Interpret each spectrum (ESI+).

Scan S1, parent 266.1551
above 50% of base peak: 120.081 [C8H10N+]
5-20%: 103.055 [C8H7+]	110.073	121.084
below 5%: 66.018	104.056	122.083	142.005	151.046	178.104	179.066	186.941	207.015	230.908	238.938
Assignment: Likely formula C18H19NO ([M+H]+, ion C18H20NO+). This scan alone may not settle the call. (p = 0.73). Retention 1.7 min.

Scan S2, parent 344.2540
above 50% of base peak: 185.165 [C10H21N2O+]	199.180 [C11H23N2O+]
20-50%: 231.171 [C11H23N2O3+]	245.188
5-20%: 126.091 [C7H12NO+]	129.102 [C6H13N2O+]	148.075 [C9H10NO+]	165.073	186.164	199.111	204.059	205.085	214.159 [C15H20N+]	221.018	224.108	229.156 [C11H21N2O3+]	253.091	266.080
Assignment: Likely formula C17H33N3O4 ([M+H]+, ion C17H34N3O4+). (p = 0.74). Retention 3.8 min.
Structure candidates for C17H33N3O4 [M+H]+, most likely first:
- Val-Ile-Ile, CCC(C)C(NC(=O)C(NC(=O)C(N)C(C)C)C(C)CC)C(=O)O 0.30
- Val-Leu-Ile, CCC(C)C(NC(=O)C(CC(C)C)NC(=O)C(N)C(C)C)C(=O)O 0.17
- Ile-Val-Ile, CCC(C)C(N)C(=O)NC(C(=O)NC(C(=O)O)C(C)CC)C(C)C 0.05
- Ile-Ile-Val, CCC(C)C(N)C(=O)NC(C(=O)NC(C(=O)O)C(C)C)C(C)CC 0.04
- Val-Ile-Leu, CCC(C)C(NC(=O)C(N)C(C)C)C(=O)NC(CC(C)C)C(=O)O 0.04
- none of these 0.40

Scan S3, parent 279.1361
above 50% of base peak: 136.076 [C8H10NO+]
20-50%: 119.050 [C8H7O+]
5-20%: 91.055 [C7H7+]	107.047	111.056 [C5H7N2O+]	116.072 [C5H10NO2+]	130.073	136.979	149.023 [C8H5O3+]	165.068 [C13H9+]	175.086 [C10H11N2O+]	182.063	196.062 [C9H10NO4+ loss of C5H9N]	201.127	213.097	229.958	237.908	246.164
Assignment: Best ion formula, uncertain: C14H19N2O4+. This scan alone may not settle the call. (p = 0.52). Retention 0.9 min.

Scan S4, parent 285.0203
above 50% of base peak: 108.045 [C6H6NO+]	156.011 [C6H6NO2S+ (piece *S(=O)(=O)c1ccc(N)cc1)]
5-20%: 92.050 [C6H6N+ (piece *c1ccc(N)cc1)]	109.048	130.016 [C4H5ClN3+ (piece *Nc1ccc(Cl)nn1)]	157.015
below 5%: 132.013 [C4H6NO2S+]	158.007
Assignment: [M+H]+ of C10H9ClN4O2S, probably Sulfachloropyridazine, Nc1ccc(S(=O)(=O)Nc2ccc(Cl)nn2)cc1. Class: Benzene and substituted derivatives. (p = 0.90). Retention 3.6 min.
Structure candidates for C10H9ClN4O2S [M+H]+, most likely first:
- Sulfachloropyridazine, Nc1ccc(S(=O)(=O)Nc2ccc(Cl)nn2)cc1 0.90
- Sulfaclozine, Nc1ccc(S(=O)(=O)Nc2cncc(Cl)n2)cc1 0.04
- none of these 0.06

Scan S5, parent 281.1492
above 50% of base peak: 136.075 [C8H10NO+]
20-50%: 119.051 [C8H7O+]
5-20%: 91.054 [C7H7+]	110.071	135.115 [C10H15+]	137.078	141.103 [C7H13N2O+]	142.099	147.044 [C9H7O2+]	149.024 [C8H5O3+]	165.058	182.122	190.110	215.137 [C10H19N2O3+ loss of C4H2O]	218.084	220.094	221.101	266.113
Assignment: Likely formula C14H20N2O4 ([M+H]+, ion C14H21N2O4+). Class: Carboxylic acids and derivatives. (p = 0.84). Retention 0.7 min.

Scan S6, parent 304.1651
above 50% of base peak: 144.081 [C10H10N+]	159.090 [C10H11N2+]
20-50%: 130.068	132.081 [C9H10N+]	142.065 [C10H8N+]	157.132 [C8H17N2O+]	160.096	171.109	188.066	189.135	195.091 [C13H11N2+]	258.150
5-20%: 110.073	133.086	133.099 [C5H13N2O2+]	143.119 [C7H15N2O+]	147.111	170.060 [C11H8NO+]
Assignment: [M+H]+ of C16H21N3O3; a weak lead is Val-trp, CC(C)C(N)C(=O)NC(Cc1c[nH]c2ccccc12)C(=O)O or something close to it. This scan alone may not settle the call. (p = 0.53). Retention 2.8 min.
Structure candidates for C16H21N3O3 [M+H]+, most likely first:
- tryptophylvaline, CC(C)C(NC(=O)C(N)Cc1c[nH]c2ccccc12)C(=O)O 0.11
- Val-trp, CC(C)C(N)C(=O)NC(Cc1c[nH]c2ccccc12)C(=O)O 0.07
- 2-(2-aminopentanoylamino)-3-(1H-indol-3-yl)propanoic acid, CCCC(N)C(=O)NC(Cc1c[nH]c2ccccc12)C(=O)O 0.06
- none of these 0.76

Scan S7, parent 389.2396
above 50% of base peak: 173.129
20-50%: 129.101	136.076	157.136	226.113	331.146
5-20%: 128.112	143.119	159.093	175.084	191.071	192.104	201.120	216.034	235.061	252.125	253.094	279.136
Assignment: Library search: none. No confident formula. Retention 3.1 min.

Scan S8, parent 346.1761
above 50% of base peak: 211.096	346.176 [precursor]
20-50%: 120.081 [C8H10N+]	165.089 [C8H14NaO2+]	187.144	212.100
5-20%: 101.070	112.088	130.064	136.074	143.124	158.092 [C9H13NNa+]	166.095	180.100	181.076	264.163	300.165	305.215
Assignment: Best ion formula, uncertain: C21H25NNaO2+. This ion alone may not settle the call. (p = 0.61). Retention 3.5 min.

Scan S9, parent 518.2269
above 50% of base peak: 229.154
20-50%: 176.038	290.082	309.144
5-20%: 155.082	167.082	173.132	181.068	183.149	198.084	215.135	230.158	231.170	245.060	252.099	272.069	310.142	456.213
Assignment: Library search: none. No confident formula. Retention 3.4 min.

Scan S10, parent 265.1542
above 50% of base peak: 120.081 [C8H10N+]
20-50%: 103.057
5-20%: 107.049 [C7H7O+]	121.085	148.071	161.069 [C9H9N2O+]	164.083	205.033
below 5%: 91.011	91.055 [C7H7+]	100.074 [C5H10NO+]	116.061	118.080	136.071	138.084	150.064	155.084 [C12H11+]	200.061
Assignment: Likely formula C14H20N2O3 ([M+H]+, ion C14H21N2O3+). Class: Carboxylic acids and derivatives. (p = 0.90). Retention 1.4 min.

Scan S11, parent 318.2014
above 50% of base peak: 159.113 [C7H15N2O2+]
5-20%: 114.092 [C6H12NO+]	139.052 [C11H7+]	155.002	156.066 [C7H10NO3+]	160.119	172.219	173.071 [C10H9N2O+]	173.128 [C8H17N2O2+]	177.129 [C12H17O+]	187.105	192.044	195.114	210.107 [C6H16N3O5+]	212.978	220.121	223.115	237.135
Assignment: Best ion formula, uncertain: C14H28N3O5+. This scan alone may not settle the call. (p = 0.84). Retention 2.3 min.
Structure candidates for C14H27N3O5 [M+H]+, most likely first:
- Ser-Val-Leu, CC(C)CC(NC(=O)C(NC(=O)C(N)CO)C(C)C)C(=O)O 0.05
- Val-Ser-Ile, CCC(C)C(NC(=O)C(CO)NC(=O)C(N)C(C)C)C(=O)O 0.05
- Ser-Val-Ile, CCC(C)C(NC(=O)C(NC(=O)C(N)CO)C(C)C)C(=O)O 0.04
- none of these 0.86

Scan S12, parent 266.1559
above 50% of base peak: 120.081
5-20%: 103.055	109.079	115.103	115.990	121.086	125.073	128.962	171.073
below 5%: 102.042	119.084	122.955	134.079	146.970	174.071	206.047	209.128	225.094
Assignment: Best ion formula, uncertain: C14H21N2O3+. What was isolated is the M+1 isotope of that ion. (p = 0.55). Retention 1.6 min.

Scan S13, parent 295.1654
above 50% of base peak: 136.076 [C8H10NO+]
5-20%: 109.035	111.091 [C6H11N2+]	116.011	118.071	119.050 [C8H7O+]	120.997	129.102 [C6H13N2O+]	132.108	136.974	137.082	140.997	141.958	160.087	169.067	213.079	216.892	276.058
Assignment: [M+H]+ of C15H22N2O4; a weak lead is H-Tyr-Leu-OH, CC(C)CC(NC(=O)C(N)Cc1ccc(O)cc1)C(=O)O or something close to it. Class: Carboxylic acids and derivatives. (p = 0.69). Retention 2.3 min.
Structure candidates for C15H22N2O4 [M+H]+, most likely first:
- H-Tyr-Leu-OH, CC(C)CC(NC(=O)C(N)Cc1ccc(O)cc1)C(=O)O 0.14
- CC(C)CC(NC(=O)C(N)Cc1cccc(O)c1)C(=O)O (in silico) 0.04
- none of these 0.82

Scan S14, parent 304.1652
above 50% of base peak: 132.083 [C9H10N+]	159.091 [C10H11N2+]
20-50%: 130.066 [C9H8N+]	144.080 [C10H10N+]	160.092	170.058 [C11H8NO+]
5-20%: 142.065 [C10H8N+]	146.060 [C9H8NO+]	152.947	157.128	179.057	188.070 [C11H10NO2+]	194.138	211.056	211.079	243.113 [C14H15N2O2+ loss of C2H7NO]	287.144	288.140
Assignment: Likely formula C16H21N3O3 ([M+H]+, ion C16H22N3O3+). Class: Carboxylic acids and derivatives. (p = 0.85). Retention 2.9 min.
Structure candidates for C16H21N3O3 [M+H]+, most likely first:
- tryptophylvaline, CC(C)C(NC(=O)C(N)Cc1c[nH]c2ccccc12)C(=O)O 0.30
- Val-trp, CC(C)C(N)C(=O)NC(Cc1c[nH]c2ccccc12)C(=O)O 0.06
- 2-(2-aminopentanoylamino)-3-(1H-indol-3-yl)propanoic acid, CCCC(N)C(=O)NC(Cc1c[nH]c2ccccc12)C(=O)O 0.05
- CCCC(NC(=O)C(N)Cc1c[nH]c2ccccc12)C(=O)O (in silico) 0.04
- none of these 0.55

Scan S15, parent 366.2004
above 50% of base peak: 120.081 [C8H10N+]
20-50%: 176.106 [C11H14NO+]	219.132 [C9H19N2O4+]
5-20%: 103.056 [C8H7+]	110.071 [C5H8N3+]	118.087 [C5H12NO2+]	121.084	129.106	130.068	136.080	155.115	158.097 [C11H12N+]	173.128 [C8H17N2O2+]	177.111	186.088 [C7H12N3O3+]	201.119	221.127 [C12H17N2O2+]	249.123 [C13H17N2O3+]
Assignment: Best ion formula, uncertain: C18H28N3O5+. (p = 0.56). Retention 3.5 min.
Structure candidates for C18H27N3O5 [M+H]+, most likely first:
- Phe-Ser-Ile, CCC(C)C(NC(=O)C(CO)NC(=O)C(N)Cc1ccccc1)C(=O)O 0.13
- Phe-Thr-Val, CC(C)C(NC(=O)C(NC(=O)C(N)Cc1ccccc1)C(C)O)C(=O)O 0.08
- Thr-Phe-Val, CC(C)C(NC(=O)C(Cc1ccccc1)NC(=O)C(N)C(C)O)C(=O)O 0.04
- none of these 0.75

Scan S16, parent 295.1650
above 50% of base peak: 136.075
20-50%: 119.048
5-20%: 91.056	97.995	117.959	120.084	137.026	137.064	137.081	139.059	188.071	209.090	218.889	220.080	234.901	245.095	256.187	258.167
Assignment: [M+H]+ of C15H22N2O4; a weak lead is Ile-Tyr, CCC(C)C(N)C(=O)NC(Cc1ccc(O)cc1)C(=O)O or something close to it. Much of the strong signal is not assigned to this ion. Retention 1.4 min.

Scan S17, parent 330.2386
above 50% of base peak: 136.075 [C8H10NO+]	185.165 [C10H21N2O+]
20-50%: 91.055 [C7H7+]	119.049 [C8H7O+]	120.082 [C8H10N+]	129.101 [C6H13N2O+]	137.078	166.088 [C9H12NO2+]	215.141	254.112
5-20%: 123.043	147.044 [C9H7O2+]	150.087 [C4H12N3O3+]	212.091	231.169 [C11H23N2O3+ loss of C5H9NO]	236.126	253.093	312.112
Assignment: Best ion formula, uncertain: C16H32N3O4+. This scan alone may not settle the call. (p = 0.72). Retention 3.1 min.
Structure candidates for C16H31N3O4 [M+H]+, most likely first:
- Val-Val-Ile, CCC(C)C(NC(=O)C(NC(=O)C(N)C(C)C)C(C)C)C(=O)O 0.14
- none of these 0.86

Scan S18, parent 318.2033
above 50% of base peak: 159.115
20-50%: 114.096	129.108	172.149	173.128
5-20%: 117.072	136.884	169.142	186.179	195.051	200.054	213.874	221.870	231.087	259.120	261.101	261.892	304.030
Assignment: Best ion formula, uncertain: C14H28N3O5+. This scan alone may not settle the call. Much of the strong signal is not assigned to this ion. Retention 2.2 min.

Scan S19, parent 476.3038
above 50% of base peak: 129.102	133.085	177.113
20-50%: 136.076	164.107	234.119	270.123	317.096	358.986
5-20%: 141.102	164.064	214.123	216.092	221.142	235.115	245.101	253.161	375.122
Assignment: Best ion formula, uncertain: C20H46NO11+. This scan alone may not settle the call. Much of the strong signal is not assigned to this ion. Retention 3.6 min.

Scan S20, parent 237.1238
above 50% of base peak: 120.081 [C8H10N+]
20-50%: 103.055 [C8H7+]
5-20%: 54.058	91.056 [C7H7+]	102.047	118.069	121.082	134.065	146.061 [C9H8NO+ loss of C3H9NO2]	151.088 [C8H11N2O+ loss of C4H6O2]	156.000	157.021	174.013	176.070 [C10H10NO2+ loss of C2H7NO]	179.998	185.083	185.933	219.040
Assignment: Likely formula C12H16N2O3 ([M+H]+, ion C12H17N2O3+). Class: Carboxylic acids and derivatives. (p = 0.80). Retention 0.7 min.

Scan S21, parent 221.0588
above 50% of base peak: 108.069	185.081 [C10H9N4+ loss of HCl]	186.089
20-50%: 107.061 [C6H7N2+]	221.059 [precursor]
5-20%: 97.958	125.124	148.066	157.071	158.072 [C9H8N3+ loss of CH2ClN]	160.088 [C9H10N3+ loss of CClN]	168.057	169.062	187.091	204.121
below 5%: 143.065	170.071 [C10H8N3+ loss of H2ClN]	204.148
Assignment: Likely formula C10H9ClN4 ([M+H]+, ion C10H10ClN4+). (p = 0.76). Retention 0.6 min.
Structure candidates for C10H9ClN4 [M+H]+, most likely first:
- 4-N-(6-chloropyridazin-3-yl)benzene-1,4-diamine, Nc1ccc(Nc2ccc(Cl)nn2)cc1 0.22
- none of these 0.78

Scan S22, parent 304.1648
above 50% of base peak: 132.080 [C9H10N+]	144.079 [C10H10N+]	159.092 [C10H11N2+]
20-50%: 130.067 [C9H8N+]	133.082	158.088	160.096	170.059 [C11H8NO+]	188.073 [C11H10NO2+]
5-20%: 112.084	117.054 [C5H9O3+]	138.093 [C8H12NO+]	142.066 [C10H8N+]	145.081	145.100 [C11H13+]	171.059	189.078	287.132
Assignment: [M+H]+ of C16H21N3O3; a weak lead is Val-trp, CC(C)C(N)C(=O)NC(Cc1c[nH]c2ccccc12)C(=O)O or something close to it. Class: Carboxylic acids and derivatives. (p = 0.58). Retention 2.9 min.
Structure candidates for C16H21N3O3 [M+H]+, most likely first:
- tryptophylvaline, CC(C)C(NC(=O)C(N)Cc1c[nH]c2ccccc12)C(=O)O 0.30
- Val-trp, CC(C)C(N)C(=O)NC(Cc1c[nH]c2ccccc12)C(=O)O 0.04
- 2-(2-aminopentanoylamino)-3-(1H-indol-3-yl)propanoic acid, CCCC(N)C(=O)NC(Cc1c[nH]c2ccccc12)C(=O)O 0.03
- none of these 0.63

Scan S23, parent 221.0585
above 50% of base peak: 108.070	185.083 [C10H9N4+ loss of HCl]	186.089
20-50%: 107.061 [C6H7N2+]	221.058 [precursor]
5-20%: 86.026	109.031	118.040	120.082 [C8H10N+]	122.096	127.077	150.024	169.067	170.074	171.068 [C9H7N4+ loss of CH3Cl]	184.069	187.093	200.842
Assignment: Likely formula C10H9ClN4 ([M+H]+, ion C10H10ClN4+). (p = 0.75). Retention 1.2 min.
Structure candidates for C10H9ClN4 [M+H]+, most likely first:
- 4-N-(6-chloropyridazin-3-yl)benzene-1,4-diamine, Nc1ccc(Nc2ccc(Cl)nn2)cc1 0.22
- none of these 0.78

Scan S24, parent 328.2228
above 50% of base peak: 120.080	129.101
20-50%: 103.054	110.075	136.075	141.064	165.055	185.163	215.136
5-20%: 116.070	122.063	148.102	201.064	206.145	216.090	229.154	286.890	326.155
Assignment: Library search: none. Tentative formulas, best first: C16H30N3O4+ (score 0.11, explains 60%). Fragments with one fitting formula: 116.070 C5H10NO2+. Retention 2.7 min.

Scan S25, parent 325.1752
above 50% of base peak: 136.076 [C8H10NO+]	164.070 [C9H10NO2+]
20-50%: 126.093 [C7H12NO+]	137.059 [C8H9O2+]	182.081 [C9H12NO3+]
5-20%: 137.079	165.055 [C9H9O3+]	165.073	183.084
below 5%: 108.080	122.059 [C7H8NO+]	154.087 [C8H12NO2+]	166.072	200.091 [C9H14NO4+]
Assignment: Best ion formula, uncertain: C16H25N2O5+. This spectrum alone may not be enough to confirm it. (p = 0.65). Retention 3.8 min.

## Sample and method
Species: Homo sapiens
Mass spectrometer: maXis
Study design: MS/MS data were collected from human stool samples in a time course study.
Method: maXis instrument, MS/MS
Material: stool
Title: Human Stool Study from Human Stool
